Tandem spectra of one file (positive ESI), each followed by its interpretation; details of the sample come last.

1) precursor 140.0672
major, over 25%: 96.0782 [C4H11NNa+]; 140.0659; 53.0000 [CH2NaO+]
minor, up to 25%: 97.0799; 111.0756; 115.0568; 93.0516; 72.9352; 60.9573; 100.0357 [C2H7NNaO2+]; 115.0881; 67.0539
What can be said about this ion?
Tentative composition C5H11NNaO2+. (p = 0.87). tR 1.1 min.

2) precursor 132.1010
major, over 25%: 132.1018 [C6H14NO2+ precursor]; 58.0646 [C3H8N+]; 59.0731
minor, up to 25%: 73.0283 [C3H5O2+]; 60.0796 [C3H10N+]; 107.0514; 118.0547; 116.0669; 119.9911; 91.0524
What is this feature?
Ion C6H14NO2+, likely [M+H]+ of C6H13NO2; structure open. (p = 0.89). tR 1.2 min.
Possible structures for C6H13NO2 [M+H]+ (probability): Beta-alanine betaine, C[N+](C)(C)CCC(=O)[O-] 0.55 | not listed 0.45

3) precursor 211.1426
major, over 25%: 211.1427 [C11H19N2O2+ precursor]; 183.1497 [C10H19N2O+]; 113.0866; 140.0694 [C7H10NO2+]; 56.9641
minor, up to 25%: 195.1183; 186.0504; 70.0648 [C4H8N+]; 183.0244
Identity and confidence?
[M+H]+ of C11H18N2O2; a weak lead is Cyclo(proline-leucine), CC(C)CC1NC(=O)C2CCCN2C1=O or something close to it. Likely class: Carboxylic acids and derivatives. (p = 0.52). tR 1.2 min.
Possible structures for C11H18N2O2 [M+H]+ (probability): Cyclo(proline-leucine), CC(C)CC1NC(=O)C2CCCN2C1=O 0.52 | not listed 0.48

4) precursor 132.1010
major, over 25%: 58.0650 [C3H8N+]; 132.1010 [C6H14NO2+ precursor]; 59.0733; 60.0819 [C3H10N+]; 73.0283 [C3H5O2+]
minor, up to 25%: 65.0389 [C5H5+]; 55.0198; 117.0643; 91.0498; 62.9288; 116.0460; 107.0507; 77.0398
Which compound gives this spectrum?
Ion C6H14NO2+, likely [M+H]+ of C6H13NO2; structure open. (p = 0.89). tR 1.1 min.
Possible structures for C6H13NO2 [M+H]+ (probability): Beta-alanine betaine, C[N+](C)(C)CCC(=O)[O-] 0.55 | not listed 0.45

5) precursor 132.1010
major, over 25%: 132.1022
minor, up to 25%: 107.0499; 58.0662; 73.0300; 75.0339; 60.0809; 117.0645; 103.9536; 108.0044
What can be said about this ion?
Tentative composition C6H14NO2+. tR 1.2 min.

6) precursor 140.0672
major, over 25%: 140.0673 [C5H11NNaO2+ precursor]; 96.0780 [C4H11NNa+]
minor, up to 25%: 97.0807; 52.9977; 96.0405 [C3H7NNaO+]; 111.0585; 96.9174; 83.9338; 82.0595; 122.0189
Annotation?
Tentative composition C5H11NNaO2+. A better scan would help confirm this. (p = 0.85). tR 1.2 min.

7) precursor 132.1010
major, over 25%: 132.1015 [C6H14NO2+ precursor]; 58.0660 [C3H8N+]; 73.0279 [C3H5O2+]; 59.0739; 60.0805 [C3H10N+]
minor, up to 25%: 107.0491; 77.0380; 73.0833; 106.0621; 79.0516; 104.1097; 89.0362; 61.0869; 93.0555
Which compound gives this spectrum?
Ion C6H14NO2+, likely [M+H]+ of C6H13NO2; structure open. (p = 0.89). tR 1.2 min.
Possible structures for C6H13NO2 [M+H]+ (probability): Beta-alanine betaine, C[N+](C)(C)CCC(=O)[O-] 0.55 | not listed 0.45

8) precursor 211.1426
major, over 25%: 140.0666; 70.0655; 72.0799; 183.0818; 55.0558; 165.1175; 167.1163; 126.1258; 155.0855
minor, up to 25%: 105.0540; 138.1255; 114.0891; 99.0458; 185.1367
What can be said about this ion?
Composition C11H19N2O2+; not identified further. A better scan would help confirm this. Much of the strong signal is not assigned to this ion. tR 1.2 min.

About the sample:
Organism or sample type: Antarctic bacteria
Acquired on: Agilent QTOF
Preparation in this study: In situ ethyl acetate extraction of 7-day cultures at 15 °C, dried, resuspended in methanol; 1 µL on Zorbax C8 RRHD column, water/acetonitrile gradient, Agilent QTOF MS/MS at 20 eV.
Treatment: sodium nitroprusside (SNP)
Medium: SCA
Dataset: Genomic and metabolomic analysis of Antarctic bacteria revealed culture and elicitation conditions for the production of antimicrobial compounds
